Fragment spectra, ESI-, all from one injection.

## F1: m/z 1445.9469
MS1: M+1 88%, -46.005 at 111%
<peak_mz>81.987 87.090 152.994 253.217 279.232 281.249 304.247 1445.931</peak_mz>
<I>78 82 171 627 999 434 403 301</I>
<annotation>"" "" "CH7NaO5P-" "C16H29O2-" "C18H31O2-" "" "" "C79H140NaO17P2- (precursor)"</annotation>
Result: Best ion formula, uncertain: C79H140NaO17P2-. This ion alone may not settle the call. Retention 8.4 min. Collision energy 30.

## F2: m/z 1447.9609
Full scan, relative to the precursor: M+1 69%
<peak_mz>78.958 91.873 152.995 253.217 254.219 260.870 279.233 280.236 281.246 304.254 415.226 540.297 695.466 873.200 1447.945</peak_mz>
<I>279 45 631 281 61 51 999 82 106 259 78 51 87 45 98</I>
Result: A weak lead: CL 72:9, C81H140O17P2, [M-H]-. What was isolated is the M+2 isotope of that ion. Retention 8.4 min. Collision energy 30.

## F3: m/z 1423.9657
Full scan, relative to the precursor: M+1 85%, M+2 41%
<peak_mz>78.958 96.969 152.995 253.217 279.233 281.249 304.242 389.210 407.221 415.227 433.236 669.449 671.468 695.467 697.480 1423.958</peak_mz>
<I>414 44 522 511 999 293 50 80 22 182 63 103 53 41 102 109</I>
<annotation>"" "" "C3H6O5P-" "C16H29O2-" "C18H31O2-" "" "" "" "" "" "" "" "" "" "" "C79H141O17P2- (precursor)"</annotation>
Result: Ion C79H141O17P2-, likely [M-H]- of C79H142O17P2; structure open. Retention 8.4 min. Collision energy 30.

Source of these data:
Source: Homo sapiens
MS platform: Thermo Q Exactive HF hybrid Orbitrap
Mass range: highmz
Method: reversed phase C18, negative mode
Genotype: HADHA knockout
Time: 6 days
Material: iPSC-derived cardiomyocytes
Treatment: fatty acid supplementation
Study: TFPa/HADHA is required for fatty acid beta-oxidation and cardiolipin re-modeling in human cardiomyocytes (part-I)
